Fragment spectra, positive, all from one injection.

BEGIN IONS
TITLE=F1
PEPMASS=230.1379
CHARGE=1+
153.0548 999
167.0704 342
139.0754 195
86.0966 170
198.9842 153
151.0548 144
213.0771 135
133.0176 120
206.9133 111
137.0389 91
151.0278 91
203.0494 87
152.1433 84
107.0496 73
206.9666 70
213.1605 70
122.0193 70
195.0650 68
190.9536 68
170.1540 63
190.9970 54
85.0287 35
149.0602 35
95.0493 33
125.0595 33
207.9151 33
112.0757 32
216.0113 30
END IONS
Ion formula probably C11H20NO4+. Elutes at 45 s.
Fragment ions: 167.0704 C9H11O3+ (C2H9NO lost); 153.0548 C8H9O3+ (C3H11NO lost); 152.1433 C10H18N+ (CH2O4 lost); 139.0754 C8H11O2+ (C3H9NO2 lost); 107.0496 C7H7O+ (C4H13NO3 lost); 86.0966 C5H12N+ (C6H8O4 lost)

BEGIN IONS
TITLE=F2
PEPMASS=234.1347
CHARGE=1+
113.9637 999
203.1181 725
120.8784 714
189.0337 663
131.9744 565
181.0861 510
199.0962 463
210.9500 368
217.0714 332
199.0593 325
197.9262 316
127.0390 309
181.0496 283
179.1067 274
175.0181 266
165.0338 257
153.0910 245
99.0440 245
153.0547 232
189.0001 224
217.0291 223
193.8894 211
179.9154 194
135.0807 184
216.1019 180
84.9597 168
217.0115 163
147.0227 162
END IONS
Unknown. Elutes at 45 s.

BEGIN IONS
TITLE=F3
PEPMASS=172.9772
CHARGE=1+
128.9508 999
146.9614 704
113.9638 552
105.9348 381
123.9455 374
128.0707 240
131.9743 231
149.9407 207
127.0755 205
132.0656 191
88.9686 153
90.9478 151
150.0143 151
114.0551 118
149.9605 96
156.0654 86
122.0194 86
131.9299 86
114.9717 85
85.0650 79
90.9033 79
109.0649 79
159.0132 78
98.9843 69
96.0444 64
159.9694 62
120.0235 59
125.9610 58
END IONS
Likely inorganic or metal-containing ion. Elutes at 46 s.

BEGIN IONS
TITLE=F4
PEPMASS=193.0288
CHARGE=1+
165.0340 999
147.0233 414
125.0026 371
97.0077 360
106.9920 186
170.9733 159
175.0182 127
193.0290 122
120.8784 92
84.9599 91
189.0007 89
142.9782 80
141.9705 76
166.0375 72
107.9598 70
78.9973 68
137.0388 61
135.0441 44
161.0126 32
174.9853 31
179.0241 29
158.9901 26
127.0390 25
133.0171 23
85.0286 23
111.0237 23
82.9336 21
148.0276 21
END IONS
Neutral losses: H2O to 175.0182, CO to 165.0340, CH2O2 to 147.0233. Candidate ion formulas, none certain: C10H6FO3+ 0.12. Elutes at 47 s.

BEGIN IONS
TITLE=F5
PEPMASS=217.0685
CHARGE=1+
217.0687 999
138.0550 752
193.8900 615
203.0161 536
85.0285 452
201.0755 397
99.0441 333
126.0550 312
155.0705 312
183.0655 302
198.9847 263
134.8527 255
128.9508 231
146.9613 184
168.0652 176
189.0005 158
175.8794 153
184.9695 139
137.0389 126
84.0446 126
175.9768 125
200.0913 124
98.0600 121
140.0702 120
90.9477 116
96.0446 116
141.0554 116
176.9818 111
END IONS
Ion formula probably C7H14NaO6+. This scan alone may not settle the call. Some main peaks are unassigned, so the spectrum may be mixed. Elutes at 47 s.

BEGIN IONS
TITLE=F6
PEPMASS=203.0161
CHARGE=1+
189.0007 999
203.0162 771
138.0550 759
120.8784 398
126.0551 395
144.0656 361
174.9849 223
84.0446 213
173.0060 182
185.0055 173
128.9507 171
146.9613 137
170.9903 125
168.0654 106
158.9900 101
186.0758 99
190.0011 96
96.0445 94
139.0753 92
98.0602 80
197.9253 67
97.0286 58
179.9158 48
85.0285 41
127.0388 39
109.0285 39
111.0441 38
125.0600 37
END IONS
Probably not a sample metabolite as such: calcium adduct ion, CaC5H11N2O2S+. This scan alone may not settle the call. Elutes at 47 s.

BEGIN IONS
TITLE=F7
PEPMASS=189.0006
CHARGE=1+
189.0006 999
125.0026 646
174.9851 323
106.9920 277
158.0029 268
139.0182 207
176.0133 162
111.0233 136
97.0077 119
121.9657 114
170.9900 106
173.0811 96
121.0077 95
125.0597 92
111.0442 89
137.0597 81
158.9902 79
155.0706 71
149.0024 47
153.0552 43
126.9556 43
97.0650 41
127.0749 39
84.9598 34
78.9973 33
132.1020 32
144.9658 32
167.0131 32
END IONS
Neutral losses: H2O to 170.9900, CH2O to 158.9902. Elutes at 47 s.

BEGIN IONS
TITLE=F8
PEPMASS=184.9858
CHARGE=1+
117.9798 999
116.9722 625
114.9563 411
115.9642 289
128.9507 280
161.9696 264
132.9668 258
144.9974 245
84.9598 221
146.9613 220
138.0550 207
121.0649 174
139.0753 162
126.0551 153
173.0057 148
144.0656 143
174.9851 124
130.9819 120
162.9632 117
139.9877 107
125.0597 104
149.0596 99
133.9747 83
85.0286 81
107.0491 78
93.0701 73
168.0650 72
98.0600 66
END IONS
Likely inorganic or metal-containing ion. This scan alone may not settle the call. Elutes at 48 s.

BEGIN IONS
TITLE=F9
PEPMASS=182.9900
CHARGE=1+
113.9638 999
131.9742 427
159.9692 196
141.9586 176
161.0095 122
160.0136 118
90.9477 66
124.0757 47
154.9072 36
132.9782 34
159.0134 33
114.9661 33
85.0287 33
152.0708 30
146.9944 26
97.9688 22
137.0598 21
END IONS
Likely inorganic or metal-containing ion. Elutes at 49 s.

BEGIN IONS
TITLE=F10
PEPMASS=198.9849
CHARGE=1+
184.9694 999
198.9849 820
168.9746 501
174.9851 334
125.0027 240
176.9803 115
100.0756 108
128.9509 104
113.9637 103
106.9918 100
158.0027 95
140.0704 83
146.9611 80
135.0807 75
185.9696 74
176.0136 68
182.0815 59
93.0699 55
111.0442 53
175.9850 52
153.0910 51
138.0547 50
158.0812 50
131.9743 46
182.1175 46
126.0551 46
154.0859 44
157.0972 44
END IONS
Likely inorganic or metal-containing ion. Elutes at 49 s.

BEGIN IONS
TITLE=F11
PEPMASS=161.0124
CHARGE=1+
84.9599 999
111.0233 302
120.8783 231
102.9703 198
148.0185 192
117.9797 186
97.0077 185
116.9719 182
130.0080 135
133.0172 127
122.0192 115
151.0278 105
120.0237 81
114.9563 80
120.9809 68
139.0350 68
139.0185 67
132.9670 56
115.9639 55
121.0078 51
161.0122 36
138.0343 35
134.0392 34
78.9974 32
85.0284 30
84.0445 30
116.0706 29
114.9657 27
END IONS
Probably not a sample metabolite as such: calcium adduct ion, CaC4H9O4+. This scan alone may not settle the call. Elutes at 49 s.

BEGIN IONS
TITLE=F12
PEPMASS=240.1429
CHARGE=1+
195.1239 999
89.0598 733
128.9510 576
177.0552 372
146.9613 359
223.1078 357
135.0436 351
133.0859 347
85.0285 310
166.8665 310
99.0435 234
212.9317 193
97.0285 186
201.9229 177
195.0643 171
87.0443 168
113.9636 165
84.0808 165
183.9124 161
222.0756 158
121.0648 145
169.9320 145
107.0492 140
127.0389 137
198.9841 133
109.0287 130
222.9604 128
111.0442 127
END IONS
Low-mass fragments fit 89.0598 C4H9O2+, 84.0808 C5H10N+. Often a marker: 89.0598 (polyethylene glycol unit), 84.0808 (lysine or pipecolate immonium); isomers are possible. Elutes at 49 s.

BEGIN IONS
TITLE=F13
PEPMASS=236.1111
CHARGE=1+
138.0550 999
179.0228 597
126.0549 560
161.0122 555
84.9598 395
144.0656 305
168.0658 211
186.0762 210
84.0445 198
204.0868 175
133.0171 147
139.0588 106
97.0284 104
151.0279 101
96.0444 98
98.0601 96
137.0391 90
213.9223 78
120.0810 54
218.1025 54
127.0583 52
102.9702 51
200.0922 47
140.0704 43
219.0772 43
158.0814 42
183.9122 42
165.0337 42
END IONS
Low-mass fragments fit 144.0656 C6H10NO3+, 120.0810 C8H10N+, 84.0445 C4H6NO+. Often a marker: 84.0445 (glutamate or glutamine fragment); isomers are possible. Elutes at 51 s.

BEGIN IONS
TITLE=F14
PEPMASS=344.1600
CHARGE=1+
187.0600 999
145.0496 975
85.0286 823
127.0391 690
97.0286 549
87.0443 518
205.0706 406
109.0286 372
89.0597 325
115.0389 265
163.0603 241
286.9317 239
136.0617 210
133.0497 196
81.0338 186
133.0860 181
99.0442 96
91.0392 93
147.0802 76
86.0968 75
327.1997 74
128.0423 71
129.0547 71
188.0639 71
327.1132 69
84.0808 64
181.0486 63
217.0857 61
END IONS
Low-mass fragments fit 115.0389 C5H7O3+, 109.0286 C6H5O2+, 97.0286 C5H5O2+, 91.0392 C3H7O3+, 89.0597 C4H9O2+, 87.0443 C4H7O2+, 86.0968 C5H12N+, 85.0286 C4H5O2+, 84.0808 C5H10N+, 81.0338 C5H5O+. Often a marker: 89.0597 (polyethylene glycol unit); isomers are possible. Elutes at 51 s.

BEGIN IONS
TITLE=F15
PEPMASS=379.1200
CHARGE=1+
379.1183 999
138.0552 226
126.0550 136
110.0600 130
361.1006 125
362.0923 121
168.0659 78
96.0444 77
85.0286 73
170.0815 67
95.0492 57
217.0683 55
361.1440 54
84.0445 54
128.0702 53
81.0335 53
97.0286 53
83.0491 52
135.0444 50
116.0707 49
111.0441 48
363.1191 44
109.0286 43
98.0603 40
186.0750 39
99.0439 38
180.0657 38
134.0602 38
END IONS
Neutral losses: NH3 to 362.0923, C6H10O5 to 217.0683. Low-mass fragments fit 170.0815 C8H12NO3+, 168.0659 C8H10NO3+, 138.0552 C7H8NO2+, 116.0707 C5H10NO2+, 109.0286 C6H5O2+, 98.0603 C5H8NO+, 97.0286 C5H5O2+, 85.0286 C4H5O2+, 84.0445 C4H6NO+. Often a marker: 84.0445 (glutamate or glutamine fragment); isomers are possible. Candidate ion formulas, none certain: C18H20N4NaO2S+ 0.10. Elutes at 52 s.

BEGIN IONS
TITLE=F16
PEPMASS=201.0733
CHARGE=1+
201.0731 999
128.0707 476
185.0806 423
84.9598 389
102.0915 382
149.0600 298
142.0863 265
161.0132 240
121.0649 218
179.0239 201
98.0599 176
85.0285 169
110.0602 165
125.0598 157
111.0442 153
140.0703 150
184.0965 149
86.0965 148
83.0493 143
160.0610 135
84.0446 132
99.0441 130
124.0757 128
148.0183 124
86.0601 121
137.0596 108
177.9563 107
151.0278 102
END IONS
Low-mass fragments fit 84.0446 C4H6NO+. Often a marker: 84.0446 (glutamate or glutamine fragment); isomers are possible. Elutes at 52 s.

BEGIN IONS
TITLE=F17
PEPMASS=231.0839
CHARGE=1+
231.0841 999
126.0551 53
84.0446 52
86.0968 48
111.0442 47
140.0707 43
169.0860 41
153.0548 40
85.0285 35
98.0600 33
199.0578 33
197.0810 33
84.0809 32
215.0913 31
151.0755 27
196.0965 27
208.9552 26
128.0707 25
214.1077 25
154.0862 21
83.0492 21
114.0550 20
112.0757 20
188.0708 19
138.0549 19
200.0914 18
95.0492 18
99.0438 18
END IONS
Likely inorganic or metal-containing ion. This scan alone may not settle the call. Elutes at 53 s.

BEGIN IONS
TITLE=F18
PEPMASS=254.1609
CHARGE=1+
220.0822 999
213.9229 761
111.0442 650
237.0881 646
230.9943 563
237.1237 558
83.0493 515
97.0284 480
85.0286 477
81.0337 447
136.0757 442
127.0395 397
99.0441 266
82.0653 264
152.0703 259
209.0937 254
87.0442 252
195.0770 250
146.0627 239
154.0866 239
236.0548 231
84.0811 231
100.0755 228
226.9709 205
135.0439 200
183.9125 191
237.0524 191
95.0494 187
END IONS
Likely inorganic or metal-containing ion. This scan alone may not settle the call. Elutes at 53 s.

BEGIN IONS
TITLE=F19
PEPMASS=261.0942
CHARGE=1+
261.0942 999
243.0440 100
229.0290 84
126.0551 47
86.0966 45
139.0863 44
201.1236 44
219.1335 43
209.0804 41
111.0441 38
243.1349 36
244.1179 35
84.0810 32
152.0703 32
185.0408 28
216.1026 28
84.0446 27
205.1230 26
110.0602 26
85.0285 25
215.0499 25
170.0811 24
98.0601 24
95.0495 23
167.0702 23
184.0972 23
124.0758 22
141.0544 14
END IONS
Low-mass fragments fit 95.0495 C6H7O+, 86.0966 C5H12N+, 85.0285 C4H5O2+, 84.0810 C5H10N+, 84.0446 C4H6NO+. Often a marker: 86.0966 (leucine or isoleucine immonium), 84.0810 (lysine or pipecolate immonium), 84.0446 (glutamate or glutamine fragment); isomers are possible. Elutes at 53 s.

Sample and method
Source given for the study: environmental samples
Instrument: Q Exactive
Preparation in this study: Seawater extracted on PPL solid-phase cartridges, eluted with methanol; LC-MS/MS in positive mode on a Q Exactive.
Material: seawater dissolved organic matter
Extract: PPL solid-phase extraction
Method: positive mode
Study: Marine DOM Hawaii K-Bay Survey
Repository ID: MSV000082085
